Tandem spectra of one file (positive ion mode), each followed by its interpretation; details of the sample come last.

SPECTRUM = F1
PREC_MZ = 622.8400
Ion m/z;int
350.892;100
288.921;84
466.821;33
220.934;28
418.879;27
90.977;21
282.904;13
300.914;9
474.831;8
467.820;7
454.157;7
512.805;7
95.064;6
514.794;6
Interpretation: Reads as inorganic or metal-containing ion. It comes off at 710 s.

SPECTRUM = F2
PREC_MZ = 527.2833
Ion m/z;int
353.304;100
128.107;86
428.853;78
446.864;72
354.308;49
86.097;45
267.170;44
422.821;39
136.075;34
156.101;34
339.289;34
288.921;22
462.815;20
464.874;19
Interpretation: By mass alone: 86.097 C5H12N+. Often a marker: 86.097 (leucine or isoleucine immonium); isomers are possible. Formula: undetermined. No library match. It comes off at 744 s.

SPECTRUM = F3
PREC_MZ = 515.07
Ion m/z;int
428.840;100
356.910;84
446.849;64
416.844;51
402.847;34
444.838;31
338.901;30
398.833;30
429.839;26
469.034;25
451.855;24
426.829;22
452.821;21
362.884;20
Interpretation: Reads as inorganic or metal-containing ion. It comes off at 741 s.

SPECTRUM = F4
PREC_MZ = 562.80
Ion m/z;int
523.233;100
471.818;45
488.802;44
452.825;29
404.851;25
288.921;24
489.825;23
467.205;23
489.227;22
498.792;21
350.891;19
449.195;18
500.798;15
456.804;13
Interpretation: Formula: undetermined. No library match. It comes off at 709 s.

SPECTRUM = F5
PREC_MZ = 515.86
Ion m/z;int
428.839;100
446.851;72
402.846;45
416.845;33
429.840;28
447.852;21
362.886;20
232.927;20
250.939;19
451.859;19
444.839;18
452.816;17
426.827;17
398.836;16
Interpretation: Reads as inorganic or metal-containing ion. It comes off at 695 s.

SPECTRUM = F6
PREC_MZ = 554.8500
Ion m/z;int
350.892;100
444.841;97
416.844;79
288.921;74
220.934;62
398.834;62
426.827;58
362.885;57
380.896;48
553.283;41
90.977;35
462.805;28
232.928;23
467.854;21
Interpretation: Reads as inorganic or metal-containing ion. It comes off at 682 s.

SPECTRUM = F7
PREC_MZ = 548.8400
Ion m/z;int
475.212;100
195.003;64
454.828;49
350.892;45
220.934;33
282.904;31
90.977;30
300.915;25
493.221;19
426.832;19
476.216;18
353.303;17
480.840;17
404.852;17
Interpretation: Reads as inorganic or metal-containing ion. It comes off at 714 s.

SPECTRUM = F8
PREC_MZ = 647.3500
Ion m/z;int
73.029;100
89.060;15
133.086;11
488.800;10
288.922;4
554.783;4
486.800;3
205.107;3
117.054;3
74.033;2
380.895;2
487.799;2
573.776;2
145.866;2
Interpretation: By mass alone: 89.060 C4H9O2+, 73.029 C3H5O2+. Formula: undetermined. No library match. It comes off at 674 s.

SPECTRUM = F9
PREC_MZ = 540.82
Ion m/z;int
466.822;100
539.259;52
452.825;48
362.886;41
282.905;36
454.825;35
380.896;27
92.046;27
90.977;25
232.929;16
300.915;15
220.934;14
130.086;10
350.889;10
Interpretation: Reads as inorganic or metal-containing ion. It comes off at 685 s.

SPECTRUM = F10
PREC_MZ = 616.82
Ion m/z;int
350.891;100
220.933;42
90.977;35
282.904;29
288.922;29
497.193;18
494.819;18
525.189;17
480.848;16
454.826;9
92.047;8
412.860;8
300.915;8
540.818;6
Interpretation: Reads as inorganic or metal-containing ion. It comes off at 731 s.

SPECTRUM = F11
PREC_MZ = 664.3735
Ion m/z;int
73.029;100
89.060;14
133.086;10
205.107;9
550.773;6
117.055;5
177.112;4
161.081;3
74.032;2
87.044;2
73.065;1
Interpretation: By mass alone: 89.060 C4H9O2+, 73.029 C3H5O2+. Formula: undetermined. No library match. It comes off at 674 s.

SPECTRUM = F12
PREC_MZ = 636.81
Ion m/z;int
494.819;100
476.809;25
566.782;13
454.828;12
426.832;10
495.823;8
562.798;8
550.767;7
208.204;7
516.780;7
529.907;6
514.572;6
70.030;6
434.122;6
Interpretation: Reads as inorganic or metal-containing ion. It comes off at 682 s.

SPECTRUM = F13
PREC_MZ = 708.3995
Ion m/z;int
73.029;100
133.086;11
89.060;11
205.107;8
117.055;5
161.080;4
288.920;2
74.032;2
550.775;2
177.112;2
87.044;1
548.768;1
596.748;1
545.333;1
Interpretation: By mass alone: 117.055 C5H9O3+, 89.060 C4H9O2+, 73.029 C3H5O2+. Formula: undetermined. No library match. It comes off at 677 s.

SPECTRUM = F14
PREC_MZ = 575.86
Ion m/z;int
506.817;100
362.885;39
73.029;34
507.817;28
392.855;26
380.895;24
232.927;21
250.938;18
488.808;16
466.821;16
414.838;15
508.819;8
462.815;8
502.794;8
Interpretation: Reads as inorganic or metal-containing ion. It comes off at 707 s.

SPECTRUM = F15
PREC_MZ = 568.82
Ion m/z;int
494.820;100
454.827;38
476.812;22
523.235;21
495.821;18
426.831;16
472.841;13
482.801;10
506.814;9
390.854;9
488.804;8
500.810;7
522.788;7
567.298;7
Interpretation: Reads as inorganic or metal-containing ion. It comes off at 684 s.

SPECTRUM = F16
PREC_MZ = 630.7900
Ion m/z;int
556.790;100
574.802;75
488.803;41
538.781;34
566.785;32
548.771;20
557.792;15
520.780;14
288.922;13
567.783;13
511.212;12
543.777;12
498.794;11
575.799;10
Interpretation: Reads as inorganic or metal-containing ion. It comes off at 747 s.

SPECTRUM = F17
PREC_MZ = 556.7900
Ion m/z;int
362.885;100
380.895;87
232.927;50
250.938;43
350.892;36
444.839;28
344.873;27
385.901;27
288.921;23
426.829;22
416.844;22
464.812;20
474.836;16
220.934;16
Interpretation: Reads as inorganic or metal-containing ion. It comes off at 717 s.

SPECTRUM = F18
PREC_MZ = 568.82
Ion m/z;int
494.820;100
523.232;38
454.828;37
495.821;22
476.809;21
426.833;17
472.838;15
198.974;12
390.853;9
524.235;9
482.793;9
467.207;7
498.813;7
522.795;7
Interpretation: Reads as inorganic or metal-containing ion. It comes off at 722 s.

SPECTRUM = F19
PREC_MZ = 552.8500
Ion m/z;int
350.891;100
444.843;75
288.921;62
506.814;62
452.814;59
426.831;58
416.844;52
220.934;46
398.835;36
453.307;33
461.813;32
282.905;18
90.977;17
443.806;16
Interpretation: Reads as inorganic or metal-containing ion. It comes off at 692 s.

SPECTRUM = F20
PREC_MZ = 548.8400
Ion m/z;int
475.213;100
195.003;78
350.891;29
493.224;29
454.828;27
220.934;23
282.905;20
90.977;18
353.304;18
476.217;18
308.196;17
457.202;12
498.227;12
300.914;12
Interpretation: Reads as inorganic or metal-containing ion. It comes off at 746 s.

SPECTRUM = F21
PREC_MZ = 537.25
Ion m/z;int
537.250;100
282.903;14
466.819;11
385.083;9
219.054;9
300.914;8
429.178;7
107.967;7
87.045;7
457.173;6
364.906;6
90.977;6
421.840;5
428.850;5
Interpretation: By mass alone: 87.045 C4H7O2+. Formula: undetermined. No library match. It comes off at 730 s.

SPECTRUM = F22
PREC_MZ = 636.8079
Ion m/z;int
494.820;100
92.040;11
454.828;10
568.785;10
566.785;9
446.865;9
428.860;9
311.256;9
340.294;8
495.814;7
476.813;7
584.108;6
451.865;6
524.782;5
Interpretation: Reads as inorganic or metal-containing ion. It comes off at 738 s.

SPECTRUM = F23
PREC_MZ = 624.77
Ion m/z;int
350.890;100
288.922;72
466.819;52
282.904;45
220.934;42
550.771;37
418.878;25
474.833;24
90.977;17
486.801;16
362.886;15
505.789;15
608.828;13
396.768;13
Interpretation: Reads as inorganic or metal-containing ion. It comes off at 700 s.

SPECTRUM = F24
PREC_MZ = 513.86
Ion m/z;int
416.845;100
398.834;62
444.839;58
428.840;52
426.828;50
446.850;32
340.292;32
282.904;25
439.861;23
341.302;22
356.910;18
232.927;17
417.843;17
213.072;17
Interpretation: Reads as inorganic or metal-containing ion. It comes off at 718 s.

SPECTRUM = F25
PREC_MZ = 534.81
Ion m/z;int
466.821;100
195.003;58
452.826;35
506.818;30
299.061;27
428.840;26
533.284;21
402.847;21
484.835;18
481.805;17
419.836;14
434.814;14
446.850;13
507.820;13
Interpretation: Reads as inorganic or metal-containing ion. It comes off at 685 s.

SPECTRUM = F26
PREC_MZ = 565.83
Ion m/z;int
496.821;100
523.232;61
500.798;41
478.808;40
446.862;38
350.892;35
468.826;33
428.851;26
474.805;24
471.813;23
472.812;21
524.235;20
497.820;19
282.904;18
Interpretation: Reads as inorganic or metal-containing ion. It comes off at 698 s.

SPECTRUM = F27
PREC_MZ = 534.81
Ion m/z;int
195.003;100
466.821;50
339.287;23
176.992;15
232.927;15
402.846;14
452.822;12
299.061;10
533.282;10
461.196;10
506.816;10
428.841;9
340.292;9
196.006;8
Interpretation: Reads as inorganic or metal-containing ion. This scan alone may not settle the call. It comes off at 722 s.

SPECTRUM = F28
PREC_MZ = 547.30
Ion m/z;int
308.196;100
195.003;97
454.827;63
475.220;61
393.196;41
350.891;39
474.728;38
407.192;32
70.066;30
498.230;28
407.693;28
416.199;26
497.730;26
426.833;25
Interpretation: By mass alone: 70.066 C4H8N+. Often a marker: 70.066 (proline immonium); isomers are possible. Formula: undetermined. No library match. It comes off at 739 s.

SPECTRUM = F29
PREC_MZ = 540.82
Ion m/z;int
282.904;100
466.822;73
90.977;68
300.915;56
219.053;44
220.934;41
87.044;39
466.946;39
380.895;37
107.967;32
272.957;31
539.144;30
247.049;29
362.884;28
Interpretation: Reads as inorganic or metal-containing ion. It comes off at 726 s.

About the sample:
Organism or sample type: Nostoc punctiforme
MS platform: Q Exactive
Preparation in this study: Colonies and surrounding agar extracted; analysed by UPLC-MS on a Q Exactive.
This injection: extract: colony and surrounding agar; strain: ATCC 29133 (PCC 73102); genotype: pks2 knockout
Project: Nostoc punctiforme ATCC 29133
Repository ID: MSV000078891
